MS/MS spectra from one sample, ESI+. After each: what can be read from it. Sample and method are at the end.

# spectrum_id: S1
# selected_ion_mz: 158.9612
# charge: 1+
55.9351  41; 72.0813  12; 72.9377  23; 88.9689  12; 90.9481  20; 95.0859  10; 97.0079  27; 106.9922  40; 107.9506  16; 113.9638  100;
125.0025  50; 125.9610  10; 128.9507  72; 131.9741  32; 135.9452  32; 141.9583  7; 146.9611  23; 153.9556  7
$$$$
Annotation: Reads as inorganic or metal-containing ion. Retention time: 2.7 min.

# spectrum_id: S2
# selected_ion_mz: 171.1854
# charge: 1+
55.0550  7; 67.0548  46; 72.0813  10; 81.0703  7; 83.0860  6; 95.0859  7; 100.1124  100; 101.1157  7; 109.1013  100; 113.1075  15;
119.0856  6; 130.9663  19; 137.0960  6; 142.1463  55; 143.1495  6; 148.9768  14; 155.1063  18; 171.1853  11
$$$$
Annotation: Likely formula C10H22N2 ([M+H]+, ion C10H23N2+). Retention time: 3.1 min.
Fragment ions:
- 55.0550 = C4H7+ loss of C6H16N2
- 67.0548 = C5H7+ loss of C5H16N2
- 72.0813 = C4H10N+ loss of C6H13N
- 81.0703 = C6H9+ loss of C4H14N2
- 83.0860 = C6H11+ loss of C4H12N2
- 100.1124 = C6H14N+ loss of C4H9N
- 113.1075 = C6H13N2+ loss of C4H10
- 171.1853 = precursor

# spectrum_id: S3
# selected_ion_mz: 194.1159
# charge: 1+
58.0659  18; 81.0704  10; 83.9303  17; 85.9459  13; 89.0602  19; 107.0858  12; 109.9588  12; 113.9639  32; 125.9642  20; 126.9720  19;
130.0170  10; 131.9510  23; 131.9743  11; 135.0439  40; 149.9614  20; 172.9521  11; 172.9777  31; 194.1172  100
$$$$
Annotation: Reads as inorganic or metal-containing ion. A better scan would help confirm this. Retention time: 3.4 min.

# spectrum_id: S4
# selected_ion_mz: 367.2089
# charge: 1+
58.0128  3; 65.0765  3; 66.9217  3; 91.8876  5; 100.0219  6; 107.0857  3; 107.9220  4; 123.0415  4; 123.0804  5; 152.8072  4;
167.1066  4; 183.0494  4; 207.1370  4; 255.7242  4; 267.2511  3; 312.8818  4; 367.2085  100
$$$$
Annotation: Tentative composition C18H32NaO6+. A better scan would help confirm this. Retention time: 3.3 min.

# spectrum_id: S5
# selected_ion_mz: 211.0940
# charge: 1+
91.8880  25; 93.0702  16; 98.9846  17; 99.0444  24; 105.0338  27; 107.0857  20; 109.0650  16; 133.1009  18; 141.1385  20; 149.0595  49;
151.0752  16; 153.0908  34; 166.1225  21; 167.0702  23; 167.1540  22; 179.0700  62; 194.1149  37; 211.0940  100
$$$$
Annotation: Tentative composition C9H16NaO4+. A better scan would help confirm this. Retention time: 3.0 min.

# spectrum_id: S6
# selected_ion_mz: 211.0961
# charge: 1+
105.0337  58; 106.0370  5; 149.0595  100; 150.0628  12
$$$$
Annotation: Likely 2-(2-Hydroxyethoxy)ethyl benzoate, O=C(OCCOCCO)c1ccccc1 (C11H14O4, [M+H]+). Class: Benzene and substituted derivatives. Retention time: 3.2 min.
Fragment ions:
- 105.0337 = C7H5O+ benzoyl
- 149.0595 = C9H9O2+ (*CCOC(=O)c1ccccc1)
Ranked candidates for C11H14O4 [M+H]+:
- 2-(2-Hydroxyethoxy)ethyl benzoate, O=C(OCCOCCO)c1ccccc1 (76%)
- something else (24%)

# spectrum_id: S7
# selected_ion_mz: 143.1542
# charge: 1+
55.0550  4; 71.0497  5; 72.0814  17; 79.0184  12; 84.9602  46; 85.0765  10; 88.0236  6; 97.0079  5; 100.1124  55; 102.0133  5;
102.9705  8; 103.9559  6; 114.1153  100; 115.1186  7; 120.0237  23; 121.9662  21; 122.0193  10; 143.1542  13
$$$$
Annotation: Likely formula C8H18N2 ([M+H]+, ion C8H19N2+). Retention time: 2.9 min.
Fragment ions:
- 55.0550 = C4H7+ loss of C4H12N2
- 72.0814 = C4H10N+ loss of C4H9N
- 85.0765 = C4H9N2+ loss of C4H10
- 100.1124 = C6H14N+ loss of C2H5N
- 143.1542 = precursor

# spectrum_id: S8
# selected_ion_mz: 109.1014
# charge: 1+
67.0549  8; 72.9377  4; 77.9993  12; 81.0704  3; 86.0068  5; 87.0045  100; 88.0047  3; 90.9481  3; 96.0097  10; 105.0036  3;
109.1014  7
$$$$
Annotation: The ion is C8H13+. A better scan would help confirm this. Much of the strong signal is not assigned to this ion. Retention time: 2.8 min.

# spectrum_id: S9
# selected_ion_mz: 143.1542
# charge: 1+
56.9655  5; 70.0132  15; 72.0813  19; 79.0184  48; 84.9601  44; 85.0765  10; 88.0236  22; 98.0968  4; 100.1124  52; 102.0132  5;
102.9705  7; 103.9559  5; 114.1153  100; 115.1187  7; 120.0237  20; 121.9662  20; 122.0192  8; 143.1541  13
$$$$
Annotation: Likely formula C8H18N2 ([M+H]+, ion C8H19N2+). Retention time: 3.1 min.
Fragment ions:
- 72.0813 = C4H10N+ loss of C4H9N
- 85.0765 = C4H9N2+ loss of C4H10
- 98.0968 = C6H12N+ loss of C2H7N
- 100.1124 = C6H14N+ loss of C2H5N
- 143.1541 = precursor

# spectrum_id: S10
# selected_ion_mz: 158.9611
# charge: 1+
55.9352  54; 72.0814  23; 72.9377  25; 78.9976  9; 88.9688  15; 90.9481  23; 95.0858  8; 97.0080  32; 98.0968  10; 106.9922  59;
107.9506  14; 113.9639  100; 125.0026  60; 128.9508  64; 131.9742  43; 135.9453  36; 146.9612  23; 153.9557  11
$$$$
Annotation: Reads as inorganic or metal-containing ion. Retention time: 3.0 min.

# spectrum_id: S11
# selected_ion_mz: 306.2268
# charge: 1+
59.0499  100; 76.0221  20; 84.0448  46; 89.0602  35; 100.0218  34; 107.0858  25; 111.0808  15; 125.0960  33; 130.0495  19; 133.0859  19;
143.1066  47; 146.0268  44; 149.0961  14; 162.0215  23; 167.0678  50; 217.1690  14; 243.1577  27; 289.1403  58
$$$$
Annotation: Tentative composition C15H32NO5+. A better scan would help confirm this. Retention time: 2.8 min.
Fragment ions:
- 59.0499 = C3H7O+
- 84.0448 = C4H6NO+
- 89.0602 = C4H9O2+
- 107.0858 = C8H11+ loss of C7H21NO5
- 111.0808 = C7H11O+ loss of C8H21NO4
- 125.0960 = C8H13O+ loss of C7H19NO4
- 130.0495 = C5H8NO3+ loss of C10H24O2
- 133.0859 = C6H13O3+ loss of C9H19NO2
- 143.1066 = C8H15O2+ loss of C7H17NO3
- 149.0961 = C10H13O+ loss of C5H19NO4

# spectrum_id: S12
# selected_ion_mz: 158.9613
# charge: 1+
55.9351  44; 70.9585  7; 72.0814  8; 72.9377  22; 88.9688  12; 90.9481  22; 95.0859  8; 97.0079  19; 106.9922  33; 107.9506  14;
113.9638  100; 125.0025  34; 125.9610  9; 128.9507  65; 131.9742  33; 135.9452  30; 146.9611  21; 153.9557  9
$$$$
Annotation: Reads as inorganic or metal-containing ion. Retention time: 2.5 min.

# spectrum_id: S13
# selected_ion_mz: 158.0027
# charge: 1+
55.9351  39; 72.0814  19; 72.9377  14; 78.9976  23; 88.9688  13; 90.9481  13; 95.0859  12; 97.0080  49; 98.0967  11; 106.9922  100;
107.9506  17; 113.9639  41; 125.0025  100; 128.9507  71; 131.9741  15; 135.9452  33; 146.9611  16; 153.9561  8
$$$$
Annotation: Probably not a sample metabolite as such: iron adduct ion, FeC5H10O2+. A better scan would help confirm this. Retention time: 3.0 min.

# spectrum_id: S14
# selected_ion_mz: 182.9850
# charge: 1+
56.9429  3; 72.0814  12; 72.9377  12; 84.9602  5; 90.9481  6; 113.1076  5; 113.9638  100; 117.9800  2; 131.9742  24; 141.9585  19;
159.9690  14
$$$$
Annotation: Reads as inorganic or metal-containing ion. Retention time: 3.3 min.

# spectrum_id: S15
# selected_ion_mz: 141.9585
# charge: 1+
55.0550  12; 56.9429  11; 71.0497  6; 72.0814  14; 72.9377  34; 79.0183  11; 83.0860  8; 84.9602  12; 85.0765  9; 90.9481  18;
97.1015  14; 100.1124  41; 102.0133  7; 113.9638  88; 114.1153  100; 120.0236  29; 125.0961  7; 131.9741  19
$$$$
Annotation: Reads as inorganic or metal-containing ion. Retention time: 2.6 min.

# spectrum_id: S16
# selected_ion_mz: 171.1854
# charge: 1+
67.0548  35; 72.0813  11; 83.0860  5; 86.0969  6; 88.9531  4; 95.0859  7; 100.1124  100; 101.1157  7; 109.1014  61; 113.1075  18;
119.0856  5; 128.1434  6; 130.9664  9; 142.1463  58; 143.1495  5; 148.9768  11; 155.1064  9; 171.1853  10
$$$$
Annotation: Likely formula C10H22N2 ([M+H]+, ion C10H23N2+). Retention time: 3.5 min.
Fragment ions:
- 67.0548 = C5H7+ loss of C5H16N2
- 72.0813 = C4H10N+ loss of C6H13N
- 83.0860 = C6H11+ loss of C4H12N2
- 86.0969 = C5H12N+ loss of C5H11N
- 100.1124 = C6H14N+ loss of C4H9N
- 113.1075 = C6H13N2+ loss of C4H10
- 128.1434 = C8H18N+ loss of C2H5N
- 171.1853 = precursor

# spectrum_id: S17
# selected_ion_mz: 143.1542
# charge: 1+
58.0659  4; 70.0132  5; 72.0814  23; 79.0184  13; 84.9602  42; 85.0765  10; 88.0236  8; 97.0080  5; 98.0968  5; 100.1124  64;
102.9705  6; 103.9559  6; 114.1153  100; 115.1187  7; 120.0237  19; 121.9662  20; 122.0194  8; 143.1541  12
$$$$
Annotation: Likely formula C8H18N2 ([M+H]+, ion C8H19N2+). Retention time: 3.5 min.
Fragment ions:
- 58.0659 = C3H8N+ loss of C5H11N
- 72.0814 = C4H10N+ loss of C4H9N
- 85.0765 = C4H9N2+ loss of C4H10
- 98.0968 = C6H12N+ loss of C2H7N
- 100.1124 = C6H14N+ loss of C2H5N
- 143.1541 = precursor

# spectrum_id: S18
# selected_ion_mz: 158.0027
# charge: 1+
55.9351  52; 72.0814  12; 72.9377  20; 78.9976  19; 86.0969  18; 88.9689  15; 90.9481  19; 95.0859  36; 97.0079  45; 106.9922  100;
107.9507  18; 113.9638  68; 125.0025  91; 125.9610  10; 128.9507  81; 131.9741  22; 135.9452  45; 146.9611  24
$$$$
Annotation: Probably not a sample metabolite as such: iron adduct ion, FeC5H10O2+. Retention time: 2.6 min.

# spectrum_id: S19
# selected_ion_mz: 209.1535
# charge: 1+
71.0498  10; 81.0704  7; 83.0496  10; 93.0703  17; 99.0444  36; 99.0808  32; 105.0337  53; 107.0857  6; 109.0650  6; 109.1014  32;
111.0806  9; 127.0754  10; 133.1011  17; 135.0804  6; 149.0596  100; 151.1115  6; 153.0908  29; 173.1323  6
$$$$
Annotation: Likely formula C13H20O2 ([M+H]+, ion C13H21O2+). Retention time: 3.3 min.
Fragment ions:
- 71.0498 = C4H7O+ loss of C9H14O
- 81.0704 = C6H9+ loss of C7H12O2
- 83.0496 = C5H7O+ loss of C8H14O
- 93.0703 = C7H9+ loss of C6H12O2
- 99.0444 = C5H7O2+ loss of C8H14
- 99.0808 = C6H11O+ loss of C7H10O
- 105.0337 = C7H5O+ loss of C6H16O
- 107.0857 = C8H11+ loss of C5H10O2
- 109.0650 = C7H9O+ loss of C6H12O
- 109.1014 = C8H13+ loss of C5H8O2
- 111.0806 = C7H11O+ loss of C6H10O
- 127.0754 = C7H11O2+ loss of C6H10
- 133.1011 = C10H13+ loss of C3H8O2
- 135.0804 = C9H11O+ loss of C4H10O
- 151.1115 = C10H15O+ loss of C3H6O
- 153.0908 = C9H13O2+ loss of C4H8
- 173.1323 = C13H17+ loss of 2 H2O

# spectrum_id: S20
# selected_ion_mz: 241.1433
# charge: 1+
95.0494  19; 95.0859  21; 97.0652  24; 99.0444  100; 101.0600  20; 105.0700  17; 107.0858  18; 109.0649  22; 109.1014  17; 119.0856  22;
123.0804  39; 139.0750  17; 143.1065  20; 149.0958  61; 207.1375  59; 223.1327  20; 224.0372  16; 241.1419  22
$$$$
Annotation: Likely formula C13H20O4 ([M+H]+, ion C13H21O4+). Retention time: 2.5 min.
Fragment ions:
- 95.0494 = C6H7O+ loss of C7H14O3
- 95.0859 = C7H11+ loss of C6H10O4
- 97.0652 = C6H9O+ loss of C7H12O3
- 99.0444 = C5H7O2+ loss of C8H14O2
- 101.0600 = C5H9O2+ loss of C8H12O2
- 105.0700 = C8H9+ loss of C5H12O4
- 107.0858 = C8H11+ loss of C5H10O4
- 109.0649 = C7H9O+ loss of C6H12O3
- 109.1014 = C8H13+ loss of C5H8O4
- 119.0856 = C9H11+ loss of C4H10O4
- 123.0804 = C8H11O+ loss of C5H10O3
- 139.0750 = C8H11O2+ loss of C5H10O2
- 143.1065 = C8H15O2+ loss of C5H6O2
- 149.0958 = C10H13O+ loss of C3H8O3
- 223.1327 = C13H19O3+ loss of H2O
- 241.1419 = precursor

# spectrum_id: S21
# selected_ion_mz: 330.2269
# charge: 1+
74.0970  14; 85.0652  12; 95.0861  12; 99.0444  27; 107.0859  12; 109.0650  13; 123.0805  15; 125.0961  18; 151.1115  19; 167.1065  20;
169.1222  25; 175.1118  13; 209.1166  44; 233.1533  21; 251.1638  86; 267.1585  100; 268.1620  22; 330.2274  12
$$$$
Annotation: Likely formula C17H28O5 ([M+NH4]+, ion C17H32NO5+). Retention time: 3.0 min.
Fragment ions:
- 85.0652 = C5H9O+
- 95.0861 = C7H11+
- 99.0444 = C5H7O2+
- 107.0859 = C8H11+
- 109.0650 = C7H9O+
- 123.0805 = C8H11O+
- 125.0961 = C8H13O+
- 151.1115 = C10H15O+ loss of C7H17NO4
- 167.1065 = C10H15O2+ loss of C7H17NO3
- 169.1222 = C10H17O2+ loss of C7H15NO3
- 175.1118 = C12H15O+ loss of C5H17NO4
- 233.1533 = C15H21O2+ loss of C2H11NO3
- 251.1638 = C15H23O3+ loss of C2H9NO2
- 267.1585 = C15H23O4+ loss of C2H9NO
- 330.2274 = precursor
Ranked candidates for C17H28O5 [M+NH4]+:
- Arteether, CCOC1OC2OC3(C)CCC4C(C)CCC(C1C)C24OO3 (23%)
- something else (77%)

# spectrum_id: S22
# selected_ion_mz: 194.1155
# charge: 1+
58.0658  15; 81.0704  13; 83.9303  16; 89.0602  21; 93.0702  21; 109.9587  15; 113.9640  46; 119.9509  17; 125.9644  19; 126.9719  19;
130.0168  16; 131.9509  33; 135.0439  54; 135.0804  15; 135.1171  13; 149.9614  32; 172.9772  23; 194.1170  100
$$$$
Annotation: Reads as inorganic or metal-containing ion. A better scan would help confirm this. Retention time: 2.9 min.

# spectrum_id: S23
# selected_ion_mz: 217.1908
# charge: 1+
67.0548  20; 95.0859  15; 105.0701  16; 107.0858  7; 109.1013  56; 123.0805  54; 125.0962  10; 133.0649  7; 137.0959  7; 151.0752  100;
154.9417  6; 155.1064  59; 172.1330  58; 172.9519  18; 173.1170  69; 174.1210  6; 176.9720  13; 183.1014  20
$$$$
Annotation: Tentative composition C11H25N2O2+. Another ion of the same compound would help confirm this. Much of the strong signal is not assigned to this ion. Retention time: 2.6 min.

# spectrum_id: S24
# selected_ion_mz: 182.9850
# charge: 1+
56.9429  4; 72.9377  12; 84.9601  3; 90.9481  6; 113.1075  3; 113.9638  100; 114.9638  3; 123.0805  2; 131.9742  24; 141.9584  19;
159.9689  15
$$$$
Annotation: Reads as inorganic or metal-containing ion. Retention time: 3.1 min.

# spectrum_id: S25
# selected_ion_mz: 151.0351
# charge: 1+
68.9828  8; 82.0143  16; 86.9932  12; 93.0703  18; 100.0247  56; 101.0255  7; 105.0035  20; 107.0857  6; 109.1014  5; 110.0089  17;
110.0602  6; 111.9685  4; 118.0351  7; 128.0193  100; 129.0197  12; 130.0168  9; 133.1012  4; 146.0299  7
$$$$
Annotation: Probably not a sample metabolite as such: magnesium adduct ion, MgC5H7N2O2+. Retention time: 2.6 min.

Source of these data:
Source: Homo sapiens
MS platform: Q Exactive
Study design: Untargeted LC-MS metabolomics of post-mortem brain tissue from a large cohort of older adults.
Material: brain tissue
Study: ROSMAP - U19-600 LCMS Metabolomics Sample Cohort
